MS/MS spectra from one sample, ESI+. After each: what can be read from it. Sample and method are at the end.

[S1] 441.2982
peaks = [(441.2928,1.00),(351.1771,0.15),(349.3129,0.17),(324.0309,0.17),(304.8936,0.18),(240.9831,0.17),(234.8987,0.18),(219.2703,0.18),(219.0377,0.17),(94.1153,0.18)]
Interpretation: Best ion formula, uncertain: C26H42NaO4+. This ion alone may not settle the call. The spectrum may be mixed. Elutes at 22.3 min. Collision energy 23.

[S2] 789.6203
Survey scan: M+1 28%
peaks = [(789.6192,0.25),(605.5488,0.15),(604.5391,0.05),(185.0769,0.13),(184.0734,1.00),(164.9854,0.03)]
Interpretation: Lipid PC 36:1 (C44H86NO8P, [M+H]+); chains and positions are not fixed. The selected precursor is its M+1 isotope peak. Estimated probability 0.91. Elutes at 22.3 min. Collision energy 23.

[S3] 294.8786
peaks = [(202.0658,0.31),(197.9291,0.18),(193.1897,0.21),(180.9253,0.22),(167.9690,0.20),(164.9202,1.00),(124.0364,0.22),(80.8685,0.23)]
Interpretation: Reads as inorganic or metal-containing ion. Estimated probability 0.65. The spectrum may be mixed. Elutes at 22.4 min. Collision energy 23.

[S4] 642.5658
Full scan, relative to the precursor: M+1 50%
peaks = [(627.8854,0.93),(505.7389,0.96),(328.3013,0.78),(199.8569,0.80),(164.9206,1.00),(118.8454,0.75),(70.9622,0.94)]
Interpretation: Reads as inorganic or metal-containing ion. Estimated probability 0.65. Elutes at 22.4 min. Collision energy 23.

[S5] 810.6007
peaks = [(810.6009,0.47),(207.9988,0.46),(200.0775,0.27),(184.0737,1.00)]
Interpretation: C46H85NO8P+; most likely C46H84NO8P as [M+H]+. No structure assigned. Class: Glycerophospholipids. Estimated probability 0.92. Elutes at 22.4 min. Collision energy 23.
Assigned peaks: 184.0737 C5H15NO4P+ | 810.6009 C46H85NO8P+ precursor

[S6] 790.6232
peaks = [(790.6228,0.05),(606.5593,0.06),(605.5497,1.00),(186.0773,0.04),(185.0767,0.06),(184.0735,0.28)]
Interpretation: Tentatively the lipid PC 36:1 (C44H86NO8P, [M+H]+). The selected precursor is its M+2 isotope peak. Estimated probability 0.61. Elutes at 22.4 min. Collision energy 23.

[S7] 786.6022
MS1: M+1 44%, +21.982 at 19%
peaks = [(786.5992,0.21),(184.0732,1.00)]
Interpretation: Best ion formula, uncertain: C44H85NO8P+. Class: Glycerophospholipids. Estimated probability 0.87. Elutes at 22.5 min. Collision energy 23.
Assigned peaks: 184.0732 C5H15NO4P+ | 786.5992 C44H85NO8P+ precursor

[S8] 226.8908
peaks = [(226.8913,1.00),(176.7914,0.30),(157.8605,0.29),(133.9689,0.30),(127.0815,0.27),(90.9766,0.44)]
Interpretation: Reads as inorganic or metal-containing ion. Estimated probability 0.65. The spectrum may be mixed. Elutes at 22.5 min. Collision energy 23.

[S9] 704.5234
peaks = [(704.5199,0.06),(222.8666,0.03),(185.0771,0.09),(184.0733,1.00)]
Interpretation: Best ion formula, uncertain: C38H75NO8P+. Estimated probability 0.63. The spectrum may be mixed. Elutes at 22.5 min. Collision energy 23.
Assigned peaks: 184.0733 C5H15NO4P+ | 704.5199 C38H75NO8P+ precursor

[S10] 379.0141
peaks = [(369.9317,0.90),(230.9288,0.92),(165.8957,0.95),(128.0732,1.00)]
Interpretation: Reads as inorganic or metal-containing ion. Estimated probability 0.65. Elutes at 22.5 min. Collision energy 23.

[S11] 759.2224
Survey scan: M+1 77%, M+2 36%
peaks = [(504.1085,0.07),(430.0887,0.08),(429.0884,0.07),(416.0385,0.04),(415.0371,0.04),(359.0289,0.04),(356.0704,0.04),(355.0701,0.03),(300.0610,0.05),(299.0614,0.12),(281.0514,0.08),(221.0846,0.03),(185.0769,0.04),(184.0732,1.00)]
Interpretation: No confident formula. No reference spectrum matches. Elutes at 22.5 min. Collision energy 23.

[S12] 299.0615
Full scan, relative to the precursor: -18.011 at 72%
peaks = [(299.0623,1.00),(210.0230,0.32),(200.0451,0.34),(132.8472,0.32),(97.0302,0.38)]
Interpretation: Best ion formula, uncertain: C20H12OP+. May be an in-source fragment. Elutes at 22.6 min. Collision energy 23.

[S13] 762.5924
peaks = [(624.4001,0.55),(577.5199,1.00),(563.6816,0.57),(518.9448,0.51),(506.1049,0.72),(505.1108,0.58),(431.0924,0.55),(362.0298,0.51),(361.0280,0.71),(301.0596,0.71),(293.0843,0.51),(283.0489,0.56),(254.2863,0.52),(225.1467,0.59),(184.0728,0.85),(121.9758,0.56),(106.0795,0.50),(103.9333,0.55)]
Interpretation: Best ion formula, uncertain: C42H83NO8P+. The selected precursor is its M+2 isotope peak. Elutes at 22.8 min. Collision energy 23.

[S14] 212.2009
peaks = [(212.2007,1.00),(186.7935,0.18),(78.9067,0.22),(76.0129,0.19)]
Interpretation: Best ion formula, uncertain: C13H26NO+. Elutes at 22.9 min. Collision energy 23.

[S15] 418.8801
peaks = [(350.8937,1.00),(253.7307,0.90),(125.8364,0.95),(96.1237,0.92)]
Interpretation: Reads as inorganic or metal-containing ion. Estimated probability 0.65. The spectrum may be mixed. Elutes at 23.1 min. Collision energy 23.

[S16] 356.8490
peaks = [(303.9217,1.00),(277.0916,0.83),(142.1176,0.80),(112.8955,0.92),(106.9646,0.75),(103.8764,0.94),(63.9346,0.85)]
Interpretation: Reads as inorganic or metal-containing ion. Estimated probability 0.65. The spectrum may be mixed. Elutes at 23.2 min. Collision energy 23.

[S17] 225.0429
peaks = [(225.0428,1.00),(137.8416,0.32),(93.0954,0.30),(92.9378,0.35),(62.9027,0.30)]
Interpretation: Reads as inorganic or metal-containing ion. Estimated probability 0.65. Elutes at 23.3 min. Collision energy 23.

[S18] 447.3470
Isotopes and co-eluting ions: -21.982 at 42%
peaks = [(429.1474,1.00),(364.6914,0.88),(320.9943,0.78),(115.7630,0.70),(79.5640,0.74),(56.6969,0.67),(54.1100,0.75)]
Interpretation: Best ion formula, uncertain: C28H47O4+. Some main peaks are unassigned, so the spectrum may be mixed. Elutes at 23.3 min. Collision energy 23.

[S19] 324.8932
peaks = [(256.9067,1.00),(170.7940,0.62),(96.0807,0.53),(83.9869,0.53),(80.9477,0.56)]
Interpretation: Reads as inorganic or metal-containing ion. Estimated probability 0.65. Elutes at 23.5 min. Collision energy 23.

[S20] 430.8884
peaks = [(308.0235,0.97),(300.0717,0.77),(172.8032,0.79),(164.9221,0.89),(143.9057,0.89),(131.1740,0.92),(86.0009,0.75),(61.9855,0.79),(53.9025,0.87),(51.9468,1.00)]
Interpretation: Reads as inorganic or metal-containing ion. Estimated probability 0.65. The spectrum may be mixed. Elutes at 23.5 min. Collision energy 23.

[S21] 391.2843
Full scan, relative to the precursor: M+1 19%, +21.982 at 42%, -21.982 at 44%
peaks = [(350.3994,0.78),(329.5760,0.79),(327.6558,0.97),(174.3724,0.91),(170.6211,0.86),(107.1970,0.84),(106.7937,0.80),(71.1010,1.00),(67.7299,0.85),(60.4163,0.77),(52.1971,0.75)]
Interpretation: Best ion formula, uncertain: C24H39O4+. Some main peaks are unassigned, so the spectrum may be mixed. Elutes at 24.0 min. Collision energy 23.

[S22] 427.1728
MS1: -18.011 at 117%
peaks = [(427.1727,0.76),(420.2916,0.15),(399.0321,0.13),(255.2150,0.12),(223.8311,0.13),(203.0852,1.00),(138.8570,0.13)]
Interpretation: Candidate ion formulas, none certain: C17H32O10P+ (36% of fragment height). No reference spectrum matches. Elutes at 24.1 min. Collision energy 23.

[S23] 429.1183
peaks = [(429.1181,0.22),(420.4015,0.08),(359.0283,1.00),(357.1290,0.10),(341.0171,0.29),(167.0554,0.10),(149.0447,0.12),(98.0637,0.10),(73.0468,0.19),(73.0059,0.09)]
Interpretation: Reads as siloxane background ion. A better scan would help confirm this. Estimated probability 0.93. The spectrum may be mixed. Elutes at 24.2 min. Collision energy 23.

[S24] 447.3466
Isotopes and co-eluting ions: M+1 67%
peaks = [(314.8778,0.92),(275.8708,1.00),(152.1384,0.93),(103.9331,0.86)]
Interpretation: Best ion formula, uncertain: C28H47O4+. Some main peaks are unassigned, so the spectrum may be mixed. Elutes at 24.3 min. Collision energy 23.

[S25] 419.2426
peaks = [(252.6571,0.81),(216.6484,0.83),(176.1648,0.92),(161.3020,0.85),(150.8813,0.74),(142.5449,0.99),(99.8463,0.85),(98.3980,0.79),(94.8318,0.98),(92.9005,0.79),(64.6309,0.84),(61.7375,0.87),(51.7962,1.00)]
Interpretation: Best ion formula, uncertain: C24H35O6+. This ion alone may not settle the call. Some main peaks are unassigned, so the spectrum may be mixed. The spectrum may be mixed. Elutes at 24.3 min. Collision energy 23.

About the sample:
Organism or sample type: Homo sapiens
MS platform: Thermo Orbitrap Exploris 240
Material: cultured fibroblast cells
Treatment: HCMV infection (TB40/E-GFP)
Time: 24 hours post infection
Strain: HFF-hTERT fibroblasts
Run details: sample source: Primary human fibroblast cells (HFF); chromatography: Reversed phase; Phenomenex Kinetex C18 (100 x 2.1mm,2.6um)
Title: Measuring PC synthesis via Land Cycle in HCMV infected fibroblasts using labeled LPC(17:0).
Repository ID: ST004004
